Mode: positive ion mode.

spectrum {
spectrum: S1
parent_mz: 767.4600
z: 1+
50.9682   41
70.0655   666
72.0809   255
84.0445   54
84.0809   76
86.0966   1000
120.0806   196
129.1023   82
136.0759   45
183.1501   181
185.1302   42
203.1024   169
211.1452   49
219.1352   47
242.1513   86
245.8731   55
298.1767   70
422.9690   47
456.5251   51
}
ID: Small ions: 129.1023 C6H13N2O+, 120.0806 C8H10N+, 86.0966 C5H12N+, 84.0809 C5H10N+, 84.0445 C4H6NO+, 72.0809 C4H10N+, 70.0655 C4H8N+. Often a marker: 120.0806 (phenylalanine immonium), 86.0966 (leucine or isoleucine immonium), 70.0655 (proline immonium); isomers are possible. Retention 3.5 min.

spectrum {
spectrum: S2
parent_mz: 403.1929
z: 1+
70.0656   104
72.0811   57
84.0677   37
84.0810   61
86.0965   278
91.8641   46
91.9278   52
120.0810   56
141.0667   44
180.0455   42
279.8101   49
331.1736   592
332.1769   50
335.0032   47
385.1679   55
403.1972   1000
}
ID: Small ions: 120.0810 C8H10N+, 86.0965 C5H12N+, 84.0810 C5H10N+, 72.0811 C4H10N+, 70.0656 C4H8N+. Often a marker: 86.0965 (leucine or isoleucine immonium), 70.0656 (proline immonium); isomers are possible. Retention 3.7 min.

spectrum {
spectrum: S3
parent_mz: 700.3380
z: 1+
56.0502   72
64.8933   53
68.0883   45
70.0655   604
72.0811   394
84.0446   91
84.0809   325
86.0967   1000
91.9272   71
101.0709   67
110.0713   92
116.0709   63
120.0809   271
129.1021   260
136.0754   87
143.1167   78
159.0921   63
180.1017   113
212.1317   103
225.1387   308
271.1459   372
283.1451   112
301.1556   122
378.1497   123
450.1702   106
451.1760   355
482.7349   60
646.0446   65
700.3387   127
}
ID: Small ions: 159.0921 C10H11N2+, 120.0809 C8H10N+, 116.0709 C5H10NO2+, 110.0713 C5H8N3+, 101.0709 C4H9N2O+, 86.0967 C5H12N+, 84.0809 C5H10N+, 84.0446 C4H6NO+, 72.0811 C4H10N+, 70.0655 C4H8N+, 56.0502 C3H6N+. Often a marker: 120.0809 (phenylalanine immonium), 86.0967 (leucine or isoleucine immonium), 84.0809 (lysine or pipecolate immonium); isomers are possible. Retention 3.7 min.

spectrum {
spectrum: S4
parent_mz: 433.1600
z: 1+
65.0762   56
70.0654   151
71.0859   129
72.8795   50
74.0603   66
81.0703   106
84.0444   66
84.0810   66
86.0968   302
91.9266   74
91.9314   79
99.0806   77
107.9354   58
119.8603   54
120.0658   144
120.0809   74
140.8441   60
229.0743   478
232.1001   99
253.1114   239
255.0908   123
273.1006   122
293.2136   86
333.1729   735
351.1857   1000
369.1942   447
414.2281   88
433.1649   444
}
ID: Small ions: 120.0809 C8H10N+, 120.0658 C4H10NO3+, 99.0806 C6H11O+, 86.0968 C5H12N+, 84.0810 C5H10N+, 84.0444 C4H6NO+, 81.0703 C6H9+, 74.0603 C3H8NO+, 71.0859 C5H11+, 70.0654 C4H8N+. Often a marker: 86.0968 (leucine or isoleucine immonium), 70.0654 (proline immonium); isomers are possible. Retention 3.9 min.

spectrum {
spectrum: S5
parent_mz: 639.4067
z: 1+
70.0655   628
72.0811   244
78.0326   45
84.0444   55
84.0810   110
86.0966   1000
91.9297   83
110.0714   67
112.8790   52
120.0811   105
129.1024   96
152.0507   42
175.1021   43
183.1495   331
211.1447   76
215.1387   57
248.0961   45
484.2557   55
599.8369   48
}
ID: Likely formula C31H54N6O8 ([M+H]+, ion C31H55N6O8+). Likely class: Polypeptides. Retention 3.9 min.
Peaks:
  215.1387: C10H19N2O3+
  211.1447: C11H19N2O2+
  183.1495: C10H19N2O+
  129.1024: C6H13N2O+
  120.0811: C8H10N+
  110.0714: C5H8N3+
  86.0966: C5H12N+
  84.0810: C5H10N+
  84.0444: C4H6NO+
  72.0811: C4H10N+
  70.0655: C4H8N+

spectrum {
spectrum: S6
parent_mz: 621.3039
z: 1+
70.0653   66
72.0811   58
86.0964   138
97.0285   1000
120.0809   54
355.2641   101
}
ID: Small ions: 120.0809 C8H10N+, 97.0285 C5H5O2+, 86.0964 C5H12N+, 72.0811 C4H10N+, 70.0653 C4H8N+. Retention 4.1 min.

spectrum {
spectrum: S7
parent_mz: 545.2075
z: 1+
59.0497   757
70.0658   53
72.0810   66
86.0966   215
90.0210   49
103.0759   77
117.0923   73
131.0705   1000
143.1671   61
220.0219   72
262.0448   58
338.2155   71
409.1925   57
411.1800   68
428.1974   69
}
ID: Small ions: 131.0705 C6H11O3+, 103.0759 C5H11O2+, 86.0966 C5H12N+, 72.0810 C4H10N+, 70.0658 C4H8N+, 59.0497 C3H7O+. Often a marker: 86.0966 (leucine or isoleucine immonium); isomers are possible. Retention 4.3 min.

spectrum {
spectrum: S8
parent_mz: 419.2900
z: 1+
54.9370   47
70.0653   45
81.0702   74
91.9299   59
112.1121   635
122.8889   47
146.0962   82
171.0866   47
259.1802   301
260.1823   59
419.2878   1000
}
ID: Tentative formulas, best first: C24H39N2O4+ (score 0.69, explains 65%). The first would be C24H38N2O4 as [M+H]+. Assuming C24H39N2O4+: peaks explained: 259.1802 C16H23N2O+, 146.0962 C10H12N+, 112.1121 C7H14N+, 81.0702 C6H9+, 70.0653 C4H8N+. Retention 4.7 min.

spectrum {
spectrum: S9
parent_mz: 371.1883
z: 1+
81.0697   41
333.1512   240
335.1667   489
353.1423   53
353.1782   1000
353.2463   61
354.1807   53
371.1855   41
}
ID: Mass differences fit H2O to 353.1782, 2 H2O to 335.1667. Tentative formulas, best first: C19H31O5S+ (score 0.86, explains 62%). Assuming C19H31O5S+: assigned ions: 353.1782 C19H29O4S+, 335.1667 C19H27O3S+, 81.0697 C6H9+. Retention 5.1 min.

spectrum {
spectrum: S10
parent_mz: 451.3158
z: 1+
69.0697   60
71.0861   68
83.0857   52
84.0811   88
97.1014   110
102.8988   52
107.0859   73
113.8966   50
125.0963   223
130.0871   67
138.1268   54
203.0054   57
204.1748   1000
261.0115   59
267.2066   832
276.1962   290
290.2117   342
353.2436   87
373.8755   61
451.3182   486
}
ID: Likely formula C25H42N2O5 ([M+H]+, ion C25H43N2O5+). Retention 5.4 min.
Peaks:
  451.3182: C25H43N2O5+ (precursor)
  353.2436: C19H33N2O4+ (C6H10O lost)
  290.2117: C18H28NO2+
  276.1962: C17H26NO2+
  267.2066: C15H27N2O2+
  204.1748: C14H22N+
  130.0871: C6H12NO2+
  125.0963: C8H13O+
  107.0859: C8H11+
  97.1014: C7H13+
  84.0811: C5H10N+
  83.0857: C6H11+
  71.0861: C5H11+
  69.0697: C5H9+

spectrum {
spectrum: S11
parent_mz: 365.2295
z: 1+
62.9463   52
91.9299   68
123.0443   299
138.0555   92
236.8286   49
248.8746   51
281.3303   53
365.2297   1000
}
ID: Ion formula probably C19H34NaO5+. This ion alone may not settle the call. Retention 6.1 min.

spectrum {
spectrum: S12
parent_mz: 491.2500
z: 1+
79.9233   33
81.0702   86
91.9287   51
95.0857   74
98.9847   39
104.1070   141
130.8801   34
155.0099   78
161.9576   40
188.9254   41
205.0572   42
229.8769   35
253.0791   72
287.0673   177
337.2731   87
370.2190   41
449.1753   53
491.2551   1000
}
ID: Small ions: 104.1070 C5H14NO+, 95.0857 C7H11+, 81.0702 C6H9+. Often a marker: 104.1070 (choline); isomers are possible. Retention 6.4 min.

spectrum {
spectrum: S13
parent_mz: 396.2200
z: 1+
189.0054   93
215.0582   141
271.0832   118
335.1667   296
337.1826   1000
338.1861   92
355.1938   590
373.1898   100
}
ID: Tentative formulas, best first: C21H34NO4S+ (score 0.45, explains 67%). Retention 7.0 min.

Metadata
Species: Mus musculus
Acquired on: Q Exactive
Study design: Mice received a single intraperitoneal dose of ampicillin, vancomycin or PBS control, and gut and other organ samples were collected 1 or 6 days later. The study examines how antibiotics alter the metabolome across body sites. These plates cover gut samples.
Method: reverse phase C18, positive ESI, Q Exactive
Extract: methanol-water (1:1)
Project: ABX 3D Mouse Plates 1-16
